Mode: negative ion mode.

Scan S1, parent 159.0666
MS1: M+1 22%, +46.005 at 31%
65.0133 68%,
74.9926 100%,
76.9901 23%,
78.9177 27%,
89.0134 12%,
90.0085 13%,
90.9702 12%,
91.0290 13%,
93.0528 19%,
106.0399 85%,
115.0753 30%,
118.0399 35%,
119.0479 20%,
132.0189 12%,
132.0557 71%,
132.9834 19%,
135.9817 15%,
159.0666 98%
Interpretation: Losses from the precursor: CO2 to 115.0753. Fragments with one fitting formula: 132.0557 C7H6N3-, 118.0399 C6H4N3-, 115.0753 C6H11O2-, 106.0399 C5H4N3-, 91.0290 C5H3N2-. No formula scored well. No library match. It comes off at 11.4 min. Collision energy 35.

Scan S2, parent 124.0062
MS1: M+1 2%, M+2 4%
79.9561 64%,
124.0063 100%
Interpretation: Reads as inorganic or metal-containing ion. Estimated probability 0.80. It comes off at 11.3 min. Collision energy 35.

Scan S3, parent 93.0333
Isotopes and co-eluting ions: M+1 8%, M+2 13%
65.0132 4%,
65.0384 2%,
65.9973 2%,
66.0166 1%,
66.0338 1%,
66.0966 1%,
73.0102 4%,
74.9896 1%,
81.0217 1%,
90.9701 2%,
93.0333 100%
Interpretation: Losses from the precursor: CO to 65.0384. Fragments with one fitting formula: 65.0384 C5H5-. No formula scored well. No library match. It comes off at 11.2 min. Collision energy 35.

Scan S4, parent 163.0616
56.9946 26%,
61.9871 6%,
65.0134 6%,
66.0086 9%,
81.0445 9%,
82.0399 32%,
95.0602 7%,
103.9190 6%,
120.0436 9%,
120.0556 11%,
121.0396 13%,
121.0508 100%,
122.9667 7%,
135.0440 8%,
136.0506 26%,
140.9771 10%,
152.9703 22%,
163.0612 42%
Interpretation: Losses from the precursor: C2H2O to 121.0508, HNCO to 120.0556. Fragments with one fitting formula: 121.0508 C5H5N4-, 120.0556 C6H6N3-, 95.0602 C5H7N2-, 82.0399 C3H4N3-, 81.0445 C4H5N2-. No formula scored well. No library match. It comes off at 11.1 min. Collision energy 35.

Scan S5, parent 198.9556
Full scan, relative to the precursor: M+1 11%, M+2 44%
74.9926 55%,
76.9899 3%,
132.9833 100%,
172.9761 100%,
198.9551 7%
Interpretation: Reads as inorganic or metal-containing ion. Estimated probability 0.80. It comes off at 11.0 min. Collision energy 35.

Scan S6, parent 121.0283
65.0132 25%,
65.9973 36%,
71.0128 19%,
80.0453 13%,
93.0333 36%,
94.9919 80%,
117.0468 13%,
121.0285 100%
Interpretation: Losses from the precursor: CO to 93.0333. Fragments with one fitting formula: 93.0333 C6H5O-. Commonly read as 93.0333 (phenolate), though other structures fit. No formula scored well. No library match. The spectrum may be mixed. It comes off at 11.6 min. Collision energy 35.

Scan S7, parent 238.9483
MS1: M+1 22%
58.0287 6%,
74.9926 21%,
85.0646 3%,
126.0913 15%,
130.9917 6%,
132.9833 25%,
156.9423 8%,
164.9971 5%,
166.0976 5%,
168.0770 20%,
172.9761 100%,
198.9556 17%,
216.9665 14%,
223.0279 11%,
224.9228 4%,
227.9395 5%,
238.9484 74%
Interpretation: Reads as inorganic or metal-containing ion. Estimated probability 0.80. It comes off at 11.3 min. Collision energy 35.

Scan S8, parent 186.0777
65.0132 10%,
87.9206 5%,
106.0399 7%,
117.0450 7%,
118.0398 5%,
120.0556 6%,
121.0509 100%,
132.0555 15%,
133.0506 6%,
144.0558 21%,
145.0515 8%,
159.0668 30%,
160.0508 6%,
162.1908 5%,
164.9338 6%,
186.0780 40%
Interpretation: Ion formula probably C9H8N5-. This scan alone may not settle the call. Estimated probability 0.81. It comes off at 11.5 min. Collision energy 35.
Assigned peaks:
- m/z 65.0132 C3HN2- (C6H7N3 lost)
- m/z 106.0399 C5H4N3- (C4H4N2 lost)
- m/z 117.0450 C7H5N2- (C2H3N3 lost)
- m/z 118.0398 C6H4N3- (C3H4N2 lost)
- m/z 120.0556 C6H6N3- (C3H2N2 lost)
- m/z 121.0509 C5H5N4- (C4H3N lost)
- m/z 132.0555 C7H6N3- (C2H2N2 lost)
- m/z 133.0506 C6H5N4- (C3H3N lost)
- m/z 144.0558 C8H6N3- (CH2N2 lost)
- m/z 159.0668 C8H7N4- (HCN lost)
- m/z 186.0780 C9H8N5- precursor

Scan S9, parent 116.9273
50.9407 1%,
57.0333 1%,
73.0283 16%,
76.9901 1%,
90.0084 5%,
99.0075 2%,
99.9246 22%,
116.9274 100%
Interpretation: No formula scored well. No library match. It comes off at 11.5 min. Collision energy 35.

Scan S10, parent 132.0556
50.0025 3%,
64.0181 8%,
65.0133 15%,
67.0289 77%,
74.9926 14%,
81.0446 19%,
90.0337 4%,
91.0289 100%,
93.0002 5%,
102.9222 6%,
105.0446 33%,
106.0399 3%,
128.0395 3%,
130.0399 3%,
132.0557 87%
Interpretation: Losses from the precursor: HCN to 105.0446. Fragments with one fitting formula: 105.0446 C6H5N2-, 91.0289 C5H3N2-, 64.0181 C4H2N-. No formula scored well. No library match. It comes off at 11.1 min. Collision energy 35.

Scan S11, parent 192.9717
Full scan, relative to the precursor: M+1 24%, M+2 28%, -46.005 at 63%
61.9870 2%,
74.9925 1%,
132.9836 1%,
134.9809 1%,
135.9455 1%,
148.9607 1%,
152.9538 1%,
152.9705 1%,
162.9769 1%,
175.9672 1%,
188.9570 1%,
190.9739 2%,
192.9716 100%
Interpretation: Reads as inorganic or metal-containing ion. Estimated probability 0.80. It comes off at 11.1 min. Collision energy 35.

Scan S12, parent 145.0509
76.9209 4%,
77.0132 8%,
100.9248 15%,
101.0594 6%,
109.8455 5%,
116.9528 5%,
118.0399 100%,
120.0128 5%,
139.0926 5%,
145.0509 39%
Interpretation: Losses from the precursor: HCN to 118.0399. Fragments with one fitting formula: 118.0399 C6H4N3-, 101.0594 C5H9O2-. No formula scored well. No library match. It comes off at 11.1 min. Collision energy 35.

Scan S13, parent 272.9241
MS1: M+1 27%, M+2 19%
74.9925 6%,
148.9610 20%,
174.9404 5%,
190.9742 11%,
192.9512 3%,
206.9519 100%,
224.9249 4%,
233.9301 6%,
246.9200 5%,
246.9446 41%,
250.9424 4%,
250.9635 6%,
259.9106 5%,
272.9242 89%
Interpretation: Reads as inorganic or metal-containing ion. Estimated probability 0.80. It comes off at 11.2 min. Collision energy 35.

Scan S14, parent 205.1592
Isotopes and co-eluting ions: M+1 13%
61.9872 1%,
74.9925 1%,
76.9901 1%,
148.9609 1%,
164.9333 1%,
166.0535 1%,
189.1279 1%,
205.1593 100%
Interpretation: Reads as inorganic or metal-containing ion. This scan alone may not settle the call. Estimated probability 0.78. It comes off at 11.2 min. Collision energy 35.

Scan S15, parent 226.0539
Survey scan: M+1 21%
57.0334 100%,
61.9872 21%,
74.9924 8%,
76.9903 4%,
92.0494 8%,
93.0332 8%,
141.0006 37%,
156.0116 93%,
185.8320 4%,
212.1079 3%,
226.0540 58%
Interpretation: Fragments with one fitting formula: 93.0332 C6H5O-, 92.0494 C6H6N-, 57.0334 C3H5O-. No formula scored well. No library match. It comes off at 11.1 min. Collision energy 35.

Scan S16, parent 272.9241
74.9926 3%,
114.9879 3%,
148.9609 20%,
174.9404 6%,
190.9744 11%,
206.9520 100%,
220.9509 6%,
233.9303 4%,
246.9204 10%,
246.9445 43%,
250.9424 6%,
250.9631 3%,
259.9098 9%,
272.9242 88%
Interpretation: Reads as inorganic or metal-containing ion. Estimated probability 0.80. It comes off at 11.6 min. Collision energy 35.

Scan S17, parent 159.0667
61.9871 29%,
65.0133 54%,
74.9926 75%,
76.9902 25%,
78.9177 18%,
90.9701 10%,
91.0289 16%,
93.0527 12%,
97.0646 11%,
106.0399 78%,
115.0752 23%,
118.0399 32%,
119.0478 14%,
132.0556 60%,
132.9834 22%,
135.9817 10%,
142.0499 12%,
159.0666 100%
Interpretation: Losses from the precursor: CO2 to 115.0752. Fragments with one fitting formula: 132.0556 C7H6N3-, 118.0399 C6H4N3-, 115.0752 C6H11O2-, 106.0399 C5H4N3-, 97.0646 C6H9O-, 91.0289 C5H3N2-. No formula scored well. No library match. It comes off at 11.0 min. Collision energy 35.

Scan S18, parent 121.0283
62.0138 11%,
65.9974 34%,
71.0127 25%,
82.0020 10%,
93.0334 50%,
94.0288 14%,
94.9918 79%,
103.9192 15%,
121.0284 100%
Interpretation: Losses from the precursor: CO to 93.0334. Fragments with one fitting formula: 93.0334 C6H5O-. Commonly read as 93.0334 (phenolate), though other structures fit. No formula scored well. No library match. The spectrum may be mixed. It comes off at 11.2 min. Collision energy 35.

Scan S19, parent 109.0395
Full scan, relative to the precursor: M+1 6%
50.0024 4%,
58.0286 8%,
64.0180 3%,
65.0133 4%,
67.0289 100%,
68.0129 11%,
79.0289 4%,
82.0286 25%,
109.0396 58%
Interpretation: Losses from the precursor: HCN to 82.0286, C2H2O to 67.0289. Fragments with one fitting formula: 82.0286 C4H4NO-, 68.0129 C3H2NO-, 67.0289 C3H3N2-. No formula scored well. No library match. It comes off at 11.5 min. Collision energy 35.

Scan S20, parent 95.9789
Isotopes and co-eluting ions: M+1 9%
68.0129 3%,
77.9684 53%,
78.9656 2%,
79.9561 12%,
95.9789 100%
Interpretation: Reads as inorganic or metal-containing ion. Estimated probability 0.80. It comes off at 11.5 min. Collision energy 35.

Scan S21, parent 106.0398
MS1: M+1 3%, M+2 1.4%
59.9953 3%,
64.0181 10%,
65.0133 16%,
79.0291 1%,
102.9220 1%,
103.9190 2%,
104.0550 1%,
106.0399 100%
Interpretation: Fragments with one fitting formula: 79.0291 C4H3N2-, 64.0181 C4H2N-. No formula scored well. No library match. It comes off at 11.4 min. Collision energy 35.

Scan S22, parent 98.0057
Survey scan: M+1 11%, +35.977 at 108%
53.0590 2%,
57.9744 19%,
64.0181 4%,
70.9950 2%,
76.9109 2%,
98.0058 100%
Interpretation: Losses from the precursor: HCN to 70.9950, H2S to 64.0181. Fragments with one fitting formula: 64.0181 C4H2N-. No formula scored well. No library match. It comes off at 11.4 min. Collision energy 35.

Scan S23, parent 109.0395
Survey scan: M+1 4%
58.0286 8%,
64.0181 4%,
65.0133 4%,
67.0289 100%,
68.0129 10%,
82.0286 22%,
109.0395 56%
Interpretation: Losses from the precursor: HCN to 82.0286, C2H2O to 67.0289. Fragments with one fitting formula: 82.0286 C4H4NO-, 68.0129 C3H2NO-, 67.0289 C3H3N2-. No formula scored well. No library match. It comes off at 11.1 min. Collision energy 35.

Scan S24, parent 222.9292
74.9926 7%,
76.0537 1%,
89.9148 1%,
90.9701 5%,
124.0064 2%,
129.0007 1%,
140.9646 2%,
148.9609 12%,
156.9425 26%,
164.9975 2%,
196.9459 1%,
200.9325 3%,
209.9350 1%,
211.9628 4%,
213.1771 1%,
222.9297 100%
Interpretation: Reads as inorganic or metal-containing ion. Estimated probability 0.80. It comes off at 11.6 min. Collision energy 35.

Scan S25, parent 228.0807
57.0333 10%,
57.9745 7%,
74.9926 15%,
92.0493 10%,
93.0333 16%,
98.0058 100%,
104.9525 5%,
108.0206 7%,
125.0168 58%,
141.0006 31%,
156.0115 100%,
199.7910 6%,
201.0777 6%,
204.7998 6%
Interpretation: [M-H]- of C9H15N3O2S; best candidate, uncertain: Ergothioneine, C[N+](C)(C)C(Cc1cnc([S-])[nH]1)C(=O)O. Estimated probability 0.70. It comes off at 11.3 min. Collision energy 35.
Ranked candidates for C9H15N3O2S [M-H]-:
- Ergothioneine, C[N+](C)(C)C(Cc1cnc([S-])[nH]1)C(=O)O 70%
- none of these 30%
Assigned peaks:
- m/z 57.0333 C3H5O- (C6H9N3OS lost)
- m/z 57.9745 CNS- (C8H14N2O2 lost)
- m/z 92.0493 C6H6N- (C3H8N2O2S lost)
- m/z 93.0333 C6H5O- (C3H9N3OS lost)
- m/z 98.0058 C4H4NS- (C5H10N2O2 lost)
- m/z 125.0168 C5H5N2S- (C4H9NO2 lost)
- m/z 141.0006 C6H5O2S- (C3H9N3 lost)
- m/z 156.0115 C6H6NO2S- (C3H8N2 lost)

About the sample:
Instrument: Q Exactive
Study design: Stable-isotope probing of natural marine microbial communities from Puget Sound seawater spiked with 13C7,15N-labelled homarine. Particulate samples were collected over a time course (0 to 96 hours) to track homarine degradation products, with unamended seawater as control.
Sample metadata: method: HILIC negative mode DDA; material: standard mix of compounds in water; run type: standard; sample source: Standards; chromatography: HILIC; SeQuant ZIC- pHILIC (150 x 2.1mm,5um)
Data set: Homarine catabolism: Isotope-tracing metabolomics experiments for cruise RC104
